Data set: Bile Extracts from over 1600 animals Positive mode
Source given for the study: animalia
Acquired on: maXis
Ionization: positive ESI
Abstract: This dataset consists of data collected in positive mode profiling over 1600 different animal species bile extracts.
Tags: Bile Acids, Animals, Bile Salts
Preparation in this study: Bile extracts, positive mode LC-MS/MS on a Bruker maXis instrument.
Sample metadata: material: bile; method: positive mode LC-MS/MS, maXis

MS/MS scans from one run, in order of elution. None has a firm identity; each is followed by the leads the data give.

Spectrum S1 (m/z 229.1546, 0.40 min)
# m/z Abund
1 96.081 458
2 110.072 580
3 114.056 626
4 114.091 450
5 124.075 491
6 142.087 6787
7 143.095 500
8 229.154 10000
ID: Tentatively Tmap, CC(C(=O)N1CCCC1C(=O)[O-])[N+](C)(C)C (C11H21N2O3, [M]+).
Chance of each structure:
- Tmap, CC(C(=O)N1CCCC1C(=O)[O-])[N+](C)(C)C as [M]+ (0.69)
- C[N+](C)(C)CCC(=O)N1CCCC1C(=O)O as [M]+ (in silico) (0.03)
- none of these (0.28)
Assigned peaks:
- m/z 229.154 C11H21N2O3+ precursor
- m/z 142.087 C7H12NO2+ (C4H9NO lost)
- m/z 124.075 C7H10NO+
- m/z 114.091 C6H12NO+
- m/z 96.081 C6H10N+

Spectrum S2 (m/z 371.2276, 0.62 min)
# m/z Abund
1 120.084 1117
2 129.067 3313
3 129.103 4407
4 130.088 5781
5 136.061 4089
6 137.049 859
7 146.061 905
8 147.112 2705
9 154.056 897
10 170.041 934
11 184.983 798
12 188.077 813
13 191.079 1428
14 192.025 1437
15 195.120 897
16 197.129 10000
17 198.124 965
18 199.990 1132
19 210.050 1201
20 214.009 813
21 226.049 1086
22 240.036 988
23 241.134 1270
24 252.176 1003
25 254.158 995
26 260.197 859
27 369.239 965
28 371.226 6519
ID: Likely formula C17H30N4O5 ([M+H]+, ion C17H31N4O5+). This scan alone may not settle the call.
Chance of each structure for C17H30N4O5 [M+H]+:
- Pyroglutamylisoleucyllysine, CCC(C)C(NC(=O)C1CCC(=O)N1)C(=O)NC(CCCCN)C(=O)O (0.10)
- PyroGlu-Leu-Lys, CC(C)CC(NC(=O)C1CCC(=O)N1)C(=O)NC(CCCCN)C(=O)O (0.09)
- none of these (0.81)
Assigned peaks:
- m/z 371.226 C17H31N4O5+ precursor
- m/z 260.197 C12H26N3O3+
- m/z 241.134 C15H17N2O+
- m/z 198.124 C9H16N3O2+
- m/z 197.129 C10H17N2O2+
- m/z 147.112 C6H15N2O2+
- m/z 146.061 C9H8NO+
- m/z 136.061 C4H10NO4+
- m/z 129.103 C6H13N2O+
- m/z 129.067 C5H9N2O2+

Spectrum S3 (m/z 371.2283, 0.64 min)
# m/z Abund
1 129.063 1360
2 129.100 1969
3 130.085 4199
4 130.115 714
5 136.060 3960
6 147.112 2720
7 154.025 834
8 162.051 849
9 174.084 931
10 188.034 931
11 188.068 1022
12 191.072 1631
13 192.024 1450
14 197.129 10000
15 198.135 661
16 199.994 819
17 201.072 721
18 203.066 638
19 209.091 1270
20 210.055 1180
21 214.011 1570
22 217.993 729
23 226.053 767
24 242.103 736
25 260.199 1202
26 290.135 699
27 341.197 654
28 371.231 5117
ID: Likely formula C17H30N4O5 ([M+H]+, ion C17H31N4O5+). This scan alone may not settle the call.
Chance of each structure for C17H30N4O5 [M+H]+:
- Pyroglutamylisoleucyllysine, CCC(C)C(NC(=O)C1CCC(=O)N1)C(=O)NC(CCCCN)C(=O)O (0.22)
- PyroGlu-Leu-Lys, CC(C)CC(NC(=O)C1CCC(=O)N1)C(=O)NC(CCCCN)C(=O)O (0.17)
- none of these (0.61)
Assigned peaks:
- m/z 371.231 C17H31N4O5+ precursor
- m/z 242.103 C11H16NO5+
- m/z 209.091 C10H13N2O3+
- m/z 203.066 C7H11N2O5+
- m/z 197.129 C10H17N2O2+
- m/z 191.072 C11H11O3+
- m/z 188.034 C10H6NO3+
- m/z 162.051 C4H8N3O4+
- m/z 154.025 C5H4N3O3+
- m/z 147.112 C6H15N2O2+
- m/z 136.060 C4H10NO4+
- m/z 130.085 C6H12NO2+
- m/z 129.100 C6H13N2O+

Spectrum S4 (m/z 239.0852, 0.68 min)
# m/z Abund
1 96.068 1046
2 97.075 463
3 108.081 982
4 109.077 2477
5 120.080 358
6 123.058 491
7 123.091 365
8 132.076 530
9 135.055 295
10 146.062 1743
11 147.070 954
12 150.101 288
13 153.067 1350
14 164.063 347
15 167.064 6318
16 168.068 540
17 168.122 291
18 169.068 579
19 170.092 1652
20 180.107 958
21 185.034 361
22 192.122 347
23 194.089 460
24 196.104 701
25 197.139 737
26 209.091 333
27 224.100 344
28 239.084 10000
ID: Small ions: 109.077 C6H9N2+, 108.081 C7H10N+. Tentative formulas, best first: C11H15N2O2S+ 0.11. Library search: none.

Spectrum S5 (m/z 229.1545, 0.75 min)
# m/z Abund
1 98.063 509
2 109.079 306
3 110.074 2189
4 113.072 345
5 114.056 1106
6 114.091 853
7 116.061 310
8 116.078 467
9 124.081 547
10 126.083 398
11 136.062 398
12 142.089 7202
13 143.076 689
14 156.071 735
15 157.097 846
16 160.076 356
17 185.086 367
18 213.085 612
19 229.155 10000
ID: Ion formula C11H21N2O3+; adduct and structure open. This scan alone may not settle the call.

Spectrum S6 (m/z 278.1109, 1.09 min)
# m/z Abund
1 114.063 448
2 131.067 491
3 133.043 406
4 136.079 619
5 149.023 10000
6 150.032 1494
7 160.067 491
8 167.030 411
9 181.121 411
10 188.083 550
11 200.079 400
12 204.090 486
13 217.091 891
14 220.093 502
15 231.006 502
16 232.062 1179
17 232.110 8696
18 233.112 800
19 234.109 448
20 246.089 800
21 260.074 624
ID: Tentative formulas, best first: C13H16N3O4+ 0.09. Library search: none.

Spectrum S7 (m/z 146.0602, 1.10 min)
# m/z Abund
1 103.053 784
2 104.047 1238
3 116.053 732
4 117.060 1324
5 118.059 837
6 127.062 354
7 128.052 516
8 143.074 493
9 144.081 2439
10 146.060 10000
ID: Ion formula C9H8NO+; adduct and structure open.

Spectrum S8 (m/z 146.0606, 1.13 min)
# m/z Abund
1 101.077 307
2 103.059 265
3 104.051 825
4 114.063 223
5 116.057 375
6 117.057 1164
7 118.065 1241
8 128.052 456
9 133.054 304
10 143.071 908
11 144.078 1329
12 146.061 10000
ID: Tentative composition C9H8NO+.

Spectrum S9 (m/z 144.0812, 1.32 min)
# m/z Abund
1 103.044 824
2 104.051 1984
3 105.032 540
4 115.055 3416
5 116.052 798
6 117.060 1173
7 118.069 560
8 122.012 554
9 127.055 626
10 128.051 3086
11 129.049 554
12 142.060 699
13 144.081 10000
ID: Tentative composition C10H10N+.
Assigned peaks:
- m/z 144.081 C10H10N+ precursor
- m/z 128.051 C9H6N+ (CH4 lost)
- m/z 127.055 C10H7+ (NH3 lost)
- m/z 115.055 C9H7+ (CH3N lost)
- m/z 104.051 C7H6N+ (C3H4 lost)

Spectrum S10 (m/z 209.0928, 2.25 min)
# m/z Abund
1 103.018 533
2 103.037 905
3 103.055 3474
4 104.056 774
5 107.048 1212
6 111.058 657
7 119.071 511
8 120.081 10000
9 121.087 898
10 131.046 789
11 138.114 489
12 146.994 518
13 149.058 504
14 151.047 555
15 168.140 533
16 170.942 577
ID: Likely formula C10H12N2O3 ([M+H]+, ion C10H13N2O3+). This scan alone may not settle the call.
Chance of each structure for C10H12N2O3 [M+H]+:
- N-carbamoylphenylalanine, NC(=O)NC(Cc1ccccc1)C(=O)O (0.37)
- none of these (0.63)
Assigned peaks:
- m/z 131.046 C4H7N2O3+ (C6H6 lost)
- m/z 120.081 C8H10N+ (C2H3NO3 lost)
- m/z 107.048 C7H7O+
- m/z 103.055 C8H7+

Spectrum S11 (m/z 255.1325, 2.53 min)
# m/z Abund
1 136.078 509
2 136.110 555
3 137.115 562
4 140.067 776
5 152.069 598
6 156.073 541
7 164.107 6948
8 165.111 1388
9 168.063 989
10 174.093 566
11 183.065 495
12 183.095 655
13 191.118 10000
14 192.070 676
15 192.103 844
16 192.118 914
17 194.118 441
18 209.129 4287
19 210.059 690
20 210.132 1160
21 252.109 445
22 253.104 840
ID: Tentative composition C12H19N2O4+.
Assigned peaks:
- m/z 209.129 C11H17N2O2+ (CH2O2 lost)
- m/z 194.118 C11H16NO2+ (CH3NO2 lost)
- m/z 192.103 C11H14NO2+ (CH5NO2 lost)
- m/z 191.118 C11H15N2O+ (CH2O2 + H2O lost)
- m/z 183.065 C9H11O4+ (C3H8N2 lost)
- m/z 164.107 C10H14NO+ (C2H5NO3 lost)
- m/z 152.069 C8H10NO2+

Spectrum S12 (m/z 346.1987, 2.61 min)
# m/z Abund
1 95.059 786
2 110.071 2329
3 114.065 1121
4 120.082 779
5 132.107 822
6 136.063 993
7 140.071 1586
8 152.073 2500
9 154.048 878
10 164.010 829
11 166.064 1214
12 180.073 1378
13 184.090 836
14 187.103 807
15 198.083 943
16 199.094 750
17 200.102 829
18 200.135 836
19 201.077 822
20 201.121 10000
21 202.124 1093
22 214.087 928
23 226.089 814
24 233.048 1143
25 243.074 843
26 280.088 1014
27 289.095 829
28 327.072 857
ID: Tentative composition C15H28N3O6+. This scan alone may not settle the call.
Chance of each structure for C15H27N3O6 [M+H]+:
- Leu-Asp-Val, CC(C)CC(N)C(=O)NC(CC(=O)O)C(=O)NC(C(=O)O)C(C)C (0.09)
- Val-Asp-Ile, CCC(C)C(NC(=O)C(CC(=O)O)NC(=O)C(N)C(C)C)C(=O)O (0.04)
- Val-Asp-Leu, CC(C)CC(NC(=O)C(CC(=O)O)NC(=O)C(N)C(C)C)C(=O)O (0.03)
- none of these (0.84)
Assigned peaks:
- m/z 214.087 C13H12NO2+
- m/z 201.121 C9H17N2O3+
- m/z 201.077 C9H13O5+
- m/z 200.102 C8H14N3O3+
- m/z 166.064 C12H8N+
- m/z 140.071 C7H10NO2+
- m/z 114.065 C4H8N3O+
- m/z 110.071 C5H8N3+
- m/z 95.059 C5H7N2+

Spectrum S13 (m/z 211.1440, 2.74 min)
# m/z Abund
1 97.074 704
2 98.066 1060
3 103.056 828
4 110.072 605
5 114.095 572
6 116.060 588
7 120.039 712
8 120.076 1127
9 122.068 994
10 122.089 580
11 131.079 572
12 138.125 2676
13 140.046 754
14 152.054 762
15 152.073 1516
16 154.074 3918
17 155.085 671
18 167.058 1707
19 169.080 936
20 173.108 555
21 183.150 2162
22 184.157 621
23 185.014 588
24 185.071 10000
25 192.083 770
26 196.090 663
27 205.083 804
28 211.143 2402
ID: Tentative composition C11H19N2O2+. Some main peaks are unassigned, so the spectrum may be mixed.

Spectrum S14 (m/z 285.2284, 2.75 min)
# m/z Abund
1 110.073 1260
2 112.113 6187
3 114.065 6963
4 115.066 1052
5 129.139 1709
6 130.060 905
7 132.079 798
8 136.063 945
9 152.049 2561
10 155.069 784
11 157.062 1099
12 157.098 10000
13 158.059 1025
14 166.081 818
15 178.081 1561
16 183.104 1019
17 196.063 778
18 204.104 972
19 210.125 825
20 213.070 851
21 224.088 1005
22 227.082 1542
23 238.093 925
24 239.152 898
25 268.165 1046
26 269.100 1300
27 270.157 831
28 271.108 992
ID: Small ions: 129.139 C7H17N2+, 112.113 C7H14N+. Tentative formulas, best first: C14H29N4O2+ 0.23. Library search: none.

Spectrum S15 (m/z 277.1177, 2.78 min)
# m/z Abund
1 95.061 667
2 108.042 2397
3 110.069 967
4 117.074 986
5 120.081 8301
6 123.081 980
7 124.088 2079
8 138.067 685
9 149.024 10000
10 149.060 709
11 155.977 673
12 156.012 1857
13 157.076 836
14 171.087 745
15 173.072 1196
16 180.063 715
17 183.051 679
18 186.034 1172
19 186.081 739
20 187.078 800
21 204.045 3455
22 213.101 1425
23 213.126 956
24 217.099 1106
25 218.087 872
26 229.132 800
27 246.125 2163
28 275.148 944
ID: Likely formula C14H16N2O4 ([M+H]+, ion C14H17N2O4+).
Chance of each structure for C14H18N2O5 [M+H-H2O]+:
- Aspartame, COC(=O)C(Cc1ccccc1)NC(=O)C(N)CC(=O)O (0.10)
- Glutamylphenylalanine, NC(CCC(=O)NC(Cc1ccccc1)C(=O)O)C(=O)O (0.04)
- none of these (0.86)
Assigned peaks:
- m/z 213.101 C13H13N2O+ (CH2O2 + H2O lost)
- m/z 173.072 C10H9N2O+
- m/z 157.076 C10H9N2+
- m/z 149.060 C9H9O2+
- m/z 149.024 C8H5O3+
- m/z 123.081 C8H11O+
- m/z 120.081 C8H10N+
- m/z 95.061 C5H7N2+

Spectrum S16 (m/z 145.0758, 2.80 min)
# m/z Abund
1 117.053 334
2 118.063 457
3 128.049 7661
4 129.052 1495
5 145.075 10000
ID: Tentatively 4-Aminoquinoline, Nc1ccnc2ccccc12 (C9H8N2, [M+H]+).
Chance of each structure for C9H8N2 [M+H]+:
- 4-Aminoquinoline, Nc1ccnc2ccccc12 (0.58)
- 2-aminoquinoline, Nc1ccc2ccccc2n1 (0.15)
- none of these (0.27)
Assigned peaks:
- m/z 145.075 C9H9N2+ precursor
- m/z 128.049 C9H6N+ (NH3 lost)
- m/z 118.063 C8H8N+ (HCN lost)

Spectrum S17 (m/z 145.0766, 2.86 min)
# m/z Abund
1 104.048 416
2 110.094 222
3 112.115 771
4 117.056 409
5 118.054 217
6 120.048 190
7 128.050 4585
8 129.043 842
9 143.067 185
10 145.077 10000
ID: Tentatively 4-Aminoquinoline, Nc1ccnc2ccccc12 (C9H8N2, [M+H]+). This scan alone may not settle the call.
Chance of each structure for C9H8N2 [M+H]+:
- 4-Aminoquinoline, Nc1ccnc2ccccc12 (0.54)
- 2-aminoquinoline, Nc1ccc2ccccc2n1 (0.13)
- none of these (0.33)
Assigned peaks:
- m/z 145.077 C9H9N2+ precursor
- m/z 128.050 C9H6N+ (NH3 lost)
- m/z 104.048 C7H6N+ (C2H3N lost)

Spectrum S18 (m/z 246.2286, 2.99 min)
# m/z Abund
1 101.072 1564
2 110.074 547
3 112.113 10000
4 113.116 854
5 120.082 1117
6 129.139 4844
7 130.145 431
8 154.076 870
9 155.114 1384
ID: Small ions: 129.139 C7H17N2+, 101.072 C4H9N2O+. No formula scored well. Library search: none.

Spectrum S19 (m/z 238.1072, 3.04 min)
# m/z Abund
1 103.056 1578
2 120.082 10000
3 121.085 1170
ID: Likely formula C12H15NO4 ([M+H]+, ion C12H16NO4+). This scan alone may not settle the call.
Chance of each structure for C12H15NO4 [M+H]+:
- N-lactoyl-phenylalanine, CC(O)C(=O)NC(Cc1ccccc1)C(=O)O (0.18)
- none of these (0.82)
Assigned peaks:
- m/z 120.082 C8H10N+
